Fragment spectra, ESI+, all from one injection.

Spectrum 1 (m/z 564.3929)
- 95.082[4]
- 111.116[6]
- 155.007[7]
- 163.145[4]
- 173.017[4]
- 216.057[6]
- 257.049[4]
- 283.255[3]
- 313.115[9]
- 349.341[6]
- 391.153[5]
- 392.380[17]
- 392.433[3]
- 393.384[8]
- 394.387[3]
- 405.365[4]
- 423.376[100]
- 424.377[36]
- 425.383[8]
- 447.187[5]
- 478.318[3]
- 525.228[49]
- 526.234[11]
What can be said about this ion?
Precursor loses C2H8NO4P to 423.376. Low-mass fragments fit 111.116 C8H15+. Observed at 524 s.

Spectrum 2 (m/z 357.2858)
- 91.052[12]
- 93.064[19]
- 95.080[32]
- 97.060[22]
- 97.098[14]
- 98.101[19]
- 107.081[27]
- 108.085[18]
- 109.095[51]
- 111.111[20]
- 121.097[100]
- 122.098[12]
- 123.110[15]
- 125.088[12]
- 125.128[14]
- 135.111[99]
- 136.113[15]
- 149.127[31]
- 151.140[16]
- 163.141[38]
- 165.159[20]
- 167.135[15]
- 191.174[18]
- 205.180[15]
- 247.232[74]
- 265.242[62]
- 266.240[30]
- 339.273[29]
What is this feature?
Precursor loses H2O to 339.273. Low-mass fragments fit 135.111 C5H15N2O2+. Observed at 501 s.

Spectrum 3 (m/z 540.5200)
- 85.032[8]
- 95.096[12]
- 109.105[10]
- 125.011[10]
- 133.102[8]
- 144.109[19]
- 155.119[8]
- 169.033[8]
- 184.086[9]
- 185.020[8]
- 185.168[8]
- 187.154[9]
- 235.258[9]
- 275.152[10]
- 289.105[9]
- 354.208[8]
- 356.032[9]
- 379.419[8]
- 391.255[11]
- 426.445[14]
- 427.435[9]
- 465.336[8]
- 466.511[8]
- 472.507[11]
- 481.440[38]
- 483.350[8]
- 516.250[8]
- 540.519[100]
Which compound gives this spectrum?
Precursor loses C3H9N to 481.440. Observed at 718 s.

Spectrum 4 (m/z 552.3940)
- 104.104[17]
- 105.109[3]
- 124.996[8]
- 184.070[100] C5H15NO4P+
- 185.072[9]
- 186.076[3]
- 210.939[4]
- 258.105[4]
- 285.950[4]
- 369.332[9] C23H45O3+
- 534.381[4]
- 552.393[23] C28H59NO7P+ precursor
What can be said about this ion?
A weak lead: LPC 20:0, C28H58NO7P, [M+H]+. Estimated probability 0.60. Observed at 464 s.

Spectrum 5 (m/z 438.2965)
- 60.986[11]
- 98.983[21] H4O4P+
- 102.088[13]
- 140.068[11] C7H10NO2+
- 141.962[10]
- 142.978[11]
- 155.014[12]
- 161.957[11]
- 172.043[10]
- 201.040[12]
- 210.965[12]
- 231.951[12]
- 234.160[11]
- 245.096[11]
- 265.239[10]
- 266.283[100] C18H36N+
- 266.322[14]
- 278.145[11]
- 284.295[44] C18H38NO+
- 287.202[12] C19H27O2+
- 293.114[11]
- 296.014[12]
- 299.297[18]
- 315.854[12]
- 349.144[12]
- 364.297[12] C19H43NO3P+ (C2H2O3 lost)
- 397.271[12] C19H42O6P+ (C2H3N lost)
- 436.189[11]
Identity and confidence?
A weak lead: LPE O-16:1, C21H44NO6P, [M+H]+. A better scan would help confirm this. Estimated probability 0.53. Observed at 359 s.

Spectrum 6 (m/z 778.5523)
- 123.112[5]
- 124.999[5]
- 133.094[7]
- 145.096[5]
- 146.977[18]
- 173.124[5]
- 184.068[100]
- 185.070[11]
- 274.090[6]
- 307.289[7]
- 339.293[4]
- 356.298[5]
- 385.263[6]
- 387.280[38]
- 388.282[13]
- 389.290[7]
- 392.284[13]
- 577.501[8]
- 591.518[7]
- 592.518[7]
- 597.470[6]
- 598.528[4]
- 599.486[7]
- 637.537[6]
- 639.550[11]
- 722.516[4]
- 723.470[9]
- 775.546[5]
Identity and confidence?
Ion formula probably C41H81NO10P+. A better scan would help confirm this. Observed at 592 s.

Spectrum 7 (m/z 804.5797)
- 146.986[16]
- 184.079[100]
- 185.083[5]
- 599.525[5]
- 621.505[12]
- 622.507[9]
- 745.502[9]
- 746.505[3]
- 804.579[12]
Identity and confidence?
Ion formula probably C45H84NNaO7P+. Another ion of the same compound would help confirm this. Observed at 710 s.

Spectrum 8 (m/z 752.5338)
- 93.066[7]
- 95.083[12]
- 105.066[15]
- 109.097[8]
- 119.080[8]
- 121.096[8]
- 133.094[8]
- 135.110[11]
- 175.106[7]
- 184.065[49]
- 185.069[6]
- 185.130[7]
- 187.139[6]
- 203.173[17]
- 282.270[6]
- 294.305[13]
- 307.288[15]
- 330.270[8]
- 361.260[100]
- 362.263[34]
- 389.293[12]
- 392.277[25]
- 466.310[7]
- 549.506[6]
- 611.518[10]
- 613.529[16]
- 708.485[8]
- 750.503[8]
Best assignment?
Precursor loses C2H8NO4P to 611.518. Low-mass fragments fit 135.110 C5H15N2O2+. Observed at 535 s.

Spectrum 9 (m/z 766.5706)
- 97.064[5] C6H9O+
- 109.099[8] C8H13+
- 146.980[45]
- 184.073[100]
- 185.077[14]
- 186.078[5]
- 219.210[5] C16H27+
- 279.267[17] C19H35O+
- 280.275[6]
- 308.331[7] C21H42N+
- 313.130[5]
- 361.276[9]
- 362.277[6] C19H41NO3P+
- 561.530[7]
- 562.523[14] C33H73NO3P+
- 563.535[19] C37H71O3+
- 564.537[7]
- 583.506[5] C39H67O3+
- 585.525[7] C39H69O3+
- 623.505[5]
- 627.535[10] C41H71O4+
- 629.551[7] C41H73O4+
- 666.476[5] C38H69NO6P+
- 707.497[30] C41H72O7P+ (C3H9N lost)
- 708.503[9]
- 709.511[26] C41H74O7P+ (C3H7N lost)
- 710.517[13]
- 766.569[34] C44H81NO7P+ precursor
What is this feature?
Ion formula probably C44H81NO7P+. Estimated probability 0.75. Observed at 659 s.

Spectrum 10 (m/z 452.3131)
- 155.010[8]
- 280.299[100] C19H38N+
- 281.301[23]
- 298.309[25] C19H40NO+
- 299.314[5]
- 313.271[4]
- 378.275[7] C19H41NO4P+ (C3H6O2 lost)
- 379.274[4]
- 434.300[6] C22H45NO5P+ (H2O lost)
- 452.316[8]
Best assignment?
A weak lead: LPE O-17:1, C22H46NO6P, [M+H]+. Estimated probability 0.61. Observed at 387 s.

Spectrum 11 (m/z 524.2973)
- 95.086[4] C7H11+
- 98.983[14] H4O4P+
- 104.105[5] C5H14NO+
- 106.051[3]
- 109.101[3]
- 124.998[3]
- 135.116[5] C10H15+
- 155.009[19] C3H8O5P+
- 173.020[13] C3H10O6P+
- 184.072[59]
- 185.076[7]
- 235.170[6] C15H23O2+
- 247.241[4]
- 260.049[3]
- 265.252[11] C18H33O+
- 266.255[3]
- 306.281[3]
- 339.288[100] C21H39O3+
- 340.292[19]
- 341.294[7]
- 352.284[11] C21H38NO3+
- 353.285[4]
- 419.250[4] C21H40O6P+
- 475.211[4]
What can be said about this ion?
A weak lead: LPS 18:1, C24H46NO9P, [M+H]+. Estimated probability 0.64. Observed at 365 s.

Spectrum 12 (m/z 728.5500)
- 97.061[14]
- 149.128[15]
- 167.139[10]
- 184.070[100] C5H15NO4P+
- 245.217[9]
- 265.242[10]
- 279.267[9] C19H35O+
- 309.289[9]
- 313.267[10]
- 314.210[9]
- 321.203[14] C19H29O4+
- 327.221[11]
- 337.269[61] C21H37O3+
- 338.271[12]
- 339.217[21]
- 339.284[71] C21H39O3+
- 339.349[11]
- 340.287[9]
- 366.309[11]
- 390.272[19] C20H41NO4P+
- 392.291[11]
- 399.764[9]
- 478.322[31] C24H49NO6P+
- 479.324[9]
- 504.341[20] C26H51NO6P+
- 505.346[10]
- 543.356[12]
- 587.536[21] C39H71O3+
Annotation?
Ion formula probably C41H79NO7P+. A better scan would help confirm this. Estimated probability 0.83. Observed at 487 s.

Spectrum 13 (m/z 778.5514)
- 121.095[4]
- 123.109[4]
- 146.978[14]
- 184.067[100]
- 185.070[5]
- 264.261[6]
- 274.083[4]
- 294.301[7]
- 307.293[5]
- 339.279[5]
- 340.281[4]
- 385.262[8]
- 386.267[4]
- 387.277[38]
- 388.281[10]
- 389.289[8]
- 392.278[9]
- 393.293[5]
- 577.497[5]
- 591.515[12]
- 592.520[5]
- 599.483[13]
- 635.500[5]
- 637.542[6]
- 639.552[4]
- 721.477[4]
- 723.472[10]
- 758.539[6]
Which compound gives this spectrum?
Ion formula probably C41H81NO10P+. A better scan would help confirm this. Observed at 590 s.

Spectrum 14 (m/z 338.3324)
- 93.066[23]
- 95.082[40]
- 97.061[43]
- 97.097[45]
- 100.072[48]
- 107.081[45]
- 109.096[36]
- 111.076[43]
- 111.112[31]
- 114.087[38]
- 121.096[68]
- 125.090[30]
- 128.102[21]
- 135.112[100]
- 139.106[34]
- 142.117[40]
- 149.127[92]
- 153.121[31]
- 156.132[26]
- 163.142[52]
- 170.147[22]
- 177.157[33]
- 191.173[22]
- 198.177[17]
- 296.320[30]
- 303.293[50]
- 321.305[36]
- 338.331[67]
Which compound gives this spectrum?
Precursor loses NH3 to 321.305, H2O + NH3 to 303.293, C2H2O to 296.320. Observed at 635 s.

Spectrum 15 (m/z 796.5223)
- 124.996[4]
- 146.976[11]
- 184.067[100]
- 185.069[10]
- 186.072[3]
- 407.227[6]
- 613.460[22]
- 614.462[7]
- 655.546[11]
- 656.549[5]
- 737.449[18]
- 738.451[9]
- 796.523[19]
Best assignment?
Ion formula probably C42H80KNO8P+. Another ion of the same compound would help confirm this. Much of the strong signal is not assigned to this ion. Observed at 600 s.

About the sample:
Species: Homo sapiens
Acquired on: maXis
Preparation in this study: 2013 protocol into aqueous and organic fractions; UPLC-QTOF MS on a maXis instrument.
Method: organic extract, maXis
Material: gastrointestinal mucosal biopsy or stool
Title: Human dataset
Accession: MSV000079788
